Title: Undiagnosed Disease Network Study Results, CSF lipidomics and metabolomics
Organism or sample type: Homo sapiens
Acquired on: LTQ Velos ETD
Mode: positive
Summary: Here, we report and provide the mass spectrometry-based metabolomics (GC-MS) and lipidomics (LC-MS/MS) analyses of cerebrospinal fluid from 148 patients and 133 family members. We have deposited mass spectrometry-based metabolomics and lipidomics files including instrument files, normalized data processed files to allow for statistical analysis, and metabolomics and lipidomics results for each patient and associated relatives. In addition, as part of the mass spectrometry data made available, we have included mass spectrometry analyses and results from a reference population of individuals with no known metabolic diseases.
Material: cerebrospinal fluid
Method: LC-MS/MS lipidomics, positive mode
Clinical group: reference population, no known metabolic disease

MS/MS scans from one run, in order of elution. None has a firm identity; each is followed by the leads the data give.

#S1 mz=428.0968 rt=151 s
m/z 123.1522 : 4; 181.0599 : 3; 183.0821 : 4; 195.2515 : 2; 224.2783 : 3; 226.1257 : 3; 237.2138 : 3; 238.1677 : 2; 252.1649 : 2; 255.2643 : 2; 295.1384 : 7; 296.3394 : 3; 297.2112 : 3; 309.2528 : 5; 310.2295 : 3; 315.0273 : 100 "C16H14BrNO+•"; 339.1311 : 2; 340.3260 : 5; 345.8823 : 36; 367.2200 : 5; 368.1412 : 4; 369.2616 : 7; 370.2545 : 2; 393.1715 : 3; 409.2493 : 5; 410.2546 : 7; 411.2370 : 13; 418.9559 : 3.
Tentative composition C21H23BrN3O2+. A better scan would help confirm this.

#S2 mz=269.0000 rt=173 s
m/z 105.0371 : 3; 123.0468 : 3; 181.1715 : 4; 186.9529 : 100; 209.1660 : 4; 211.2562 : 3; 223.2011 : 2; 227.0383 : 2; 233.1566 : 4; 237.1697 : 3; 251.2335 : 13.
Reads as salt cluster ion (C6H9O6Na4+). A better scan would help confirm this.

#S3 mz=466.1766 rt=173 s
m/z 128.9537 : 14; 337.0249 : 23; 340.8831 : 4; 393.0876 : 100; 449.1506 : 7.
Candidate ion formulas, none certain: C19H34NO8P2+ (74% of fragment height).

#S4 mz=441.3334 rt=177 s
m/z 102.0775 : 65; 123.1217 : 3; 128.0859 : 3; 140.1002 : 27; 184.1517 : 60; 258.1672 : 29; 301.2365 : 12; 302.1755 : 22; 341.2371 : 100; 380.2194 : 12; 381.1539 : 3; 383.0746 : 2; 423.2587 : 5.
Ion formula C24H45N2O5+; adduct and structure open. A better scan would help confirm this.

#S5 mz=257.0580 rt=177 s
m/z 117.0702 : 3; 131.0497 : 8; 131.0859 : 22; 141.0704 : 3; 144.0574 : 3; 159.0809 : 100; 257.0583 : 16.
Losses from the precursor: H3PO4 to 159.0809. Candidate ion formulas, none certain: C11H14O5P+ (91% of fragment height); C12H14ClO4+ (91% of fragment height); C13H14KO3+ (91% of fragment height). The first would be C11H13O5P as [M+H]+. If C11H14O5P+: fragments: 159.0809 C11H11O+, 131.0859 C10H11+, 131.0497 C9H7O+.

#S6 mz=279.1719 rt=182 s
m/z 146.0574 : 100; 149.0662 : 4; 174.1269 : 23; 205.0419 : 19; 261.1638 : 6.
Candidate ion formulas, none certain: C13H28O4P+ (35% of fragment height).

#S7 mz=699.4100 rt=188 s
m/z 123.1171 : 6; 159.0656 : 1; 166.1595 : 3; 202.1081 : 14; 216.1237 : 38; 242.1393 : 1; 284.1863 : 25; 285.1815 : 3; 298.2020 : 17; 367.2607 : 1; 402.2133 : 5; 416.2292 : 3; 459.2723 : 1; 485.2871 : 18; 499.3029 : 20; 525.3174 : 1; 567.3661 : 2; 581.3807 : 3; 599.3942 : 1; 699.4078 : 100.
By mass alone: 166.1595 C11H20N+, 123.1171 C9H15+.

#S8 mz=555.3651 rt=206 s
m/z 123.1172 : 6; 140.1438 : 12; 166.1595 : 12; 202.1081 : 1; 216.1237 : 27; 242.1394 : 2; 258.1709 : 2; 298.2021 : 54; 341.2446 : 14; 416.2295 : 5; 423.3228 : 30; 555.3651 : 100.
Losses from the precursor: C5H8O4 to 423.3228. Candidate ion formulas, none certain: C29H51N2O8+ (100% of fragment height). If C29H51N2O8+: fragments: 423.3228 C24H43N2O4+, 416.2295 C20H34NO8+, 341.2446 C18H33N2O4+, 298.2021 C16H28NO4+, 216.1237 C10H18NO4+, 166.1595 C11H20N+, 140.1438 C9H18N+, 123.1172 C9H15+.

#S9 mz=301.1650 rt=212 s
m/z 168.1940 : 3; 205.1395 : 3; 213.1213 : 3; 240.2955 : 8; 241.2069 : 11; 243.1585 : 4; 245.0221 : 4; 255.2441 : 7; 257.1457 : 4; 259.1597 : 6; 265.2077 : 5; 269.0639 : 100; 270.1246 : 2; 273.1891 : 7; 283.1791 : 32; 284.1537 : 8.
Tentative composition C15H25O6+. Another ion of the same compound would help confirm this.

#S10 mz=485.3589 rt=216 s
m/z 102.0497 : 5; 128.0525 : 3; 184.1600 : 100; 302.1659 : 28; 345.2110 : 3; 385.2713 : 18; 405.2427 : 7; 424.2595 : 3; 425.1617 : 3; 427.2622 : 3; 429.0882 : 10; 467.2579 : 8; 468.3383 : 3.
Ion formula C26H49N2O6+; adduct and structure open. A better scan would help confirm this. Much of the strong signal is not assigned to this ion.

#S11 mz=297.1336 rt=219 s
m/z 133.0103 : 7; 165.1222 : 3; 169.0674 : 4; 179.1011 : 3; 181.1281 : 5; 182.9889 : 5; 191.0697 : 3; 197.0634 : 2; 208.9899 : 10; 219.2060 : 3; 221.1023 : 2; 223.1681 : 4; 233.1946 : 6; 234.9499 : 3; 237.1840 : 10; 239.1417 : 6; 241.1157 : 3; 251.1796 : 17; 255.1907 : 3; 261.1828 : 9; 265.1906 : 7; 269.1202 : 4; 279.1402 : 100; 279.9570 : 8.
Tentative composition C15H21O6+. A better scan would help confirm this. Much of the strong signal is not assigned to this ion.

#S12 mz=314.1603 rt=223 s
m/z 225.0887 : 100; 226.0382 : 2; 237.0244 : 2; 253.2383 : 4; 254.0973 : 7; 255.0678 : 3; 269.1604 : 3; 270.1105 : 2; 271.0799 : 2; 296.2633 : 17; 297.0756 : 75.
Tentative composition C15H24NO6+. A better scan would help confirm this. Much of the strong signal is not assigned to this ion.

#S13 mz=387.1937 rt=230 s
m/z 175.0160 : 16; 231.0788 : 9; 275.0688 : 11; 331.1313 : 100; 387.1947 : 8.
Losses from the precursor: C4H8 to 331.1313. Candidate ion formulas, none certain: C19H32O6P+ (100% of fragment height); C24H28NaO3+ (100% of fragment height). If C19H32O6P+: main product ions: 331.1313 C15H24O6P+, 275.0688 C11H16O6P+, 231.0788 C10H16O4P+, 175.0160 C6H8O4P+.

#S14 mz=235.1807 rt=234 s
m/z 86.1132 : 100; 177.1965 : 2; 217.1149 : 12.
Tentative composition C14H23N2O+. Much of the strong signal is not assigned to this ion.

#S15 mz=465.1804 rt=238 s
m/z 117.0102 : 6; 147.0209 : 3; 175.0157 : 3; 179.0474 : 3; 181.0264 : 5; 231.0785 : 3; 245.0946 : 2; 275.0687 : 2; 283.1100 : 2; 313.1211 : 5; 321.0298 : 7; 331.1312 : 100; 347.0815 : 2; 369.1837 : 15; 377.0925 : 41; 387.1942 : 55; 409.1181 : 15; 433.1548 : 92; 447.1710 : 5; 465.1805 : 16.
Losses from the precursor: CH4O to 433.1548, C4H8 to 409.1181. Candidate ion formulas, none certain: C20H35O8P2+ (100% of fragment height). The first would be C20H34O8P2 as [M+H]+. If C20H35O8P2+: peaks explained: 447.1710 C20H33O7P2+, 433.1548 C19H31O7P2+, 409.1181 C16H27O8P2+, 377.0925 C15H23O7P2+, 369.1837 C19H30O5P+, 321.0298 C11H15O7P2+, 313.1211 C15H22O5P+, 181.0264 C5H10O5P+.

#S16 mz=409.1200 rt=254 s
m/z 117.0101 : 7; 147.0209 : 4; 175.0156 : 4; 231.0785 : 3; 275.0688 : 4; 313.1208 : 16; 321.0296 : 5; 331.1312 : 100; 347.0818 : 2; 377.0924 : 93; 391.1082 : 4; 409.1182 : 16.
Likely metal adduct ion.

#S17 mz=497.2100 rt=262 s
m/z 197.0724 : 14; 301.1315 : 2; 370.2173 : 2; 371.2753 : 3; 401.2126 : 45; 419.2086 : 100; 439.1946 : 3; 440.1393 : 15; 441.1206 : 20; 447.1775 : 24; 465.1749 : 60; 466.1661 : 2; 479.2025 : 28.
Candidate ion formulas, none certain: C27H33N2O5S+ (78% of fragment height).

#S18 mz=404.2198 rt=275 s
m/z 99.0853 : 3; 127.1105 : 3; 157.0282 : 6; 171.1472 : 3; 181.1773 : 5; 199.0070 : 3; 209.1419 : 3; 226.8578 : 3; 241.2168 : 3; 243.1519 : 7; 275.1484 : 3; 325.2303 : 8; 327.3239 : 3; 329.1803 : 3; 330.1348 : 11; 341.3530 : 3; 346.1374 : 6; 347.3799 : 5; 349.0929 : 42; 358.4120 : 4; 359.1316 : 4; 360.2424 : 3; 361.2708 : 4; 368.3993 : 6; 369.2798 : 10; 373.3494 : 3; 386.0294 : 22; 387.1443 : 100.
Tentative composition C22H26N7O+. A better scan would help confirm this. Much of the strong signal is not assigned to this ion.

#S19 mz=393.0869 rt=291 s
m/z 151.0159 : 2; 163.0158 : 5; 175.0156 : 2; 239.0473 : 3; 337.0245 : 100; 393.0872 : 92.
Losses from the precursor: C4H8 to 337.0245. Candidate ion formulas, none certain: C15H23O8P2+ (100% of fragment height); C20H19NaO5P+ (100% of fragment height).
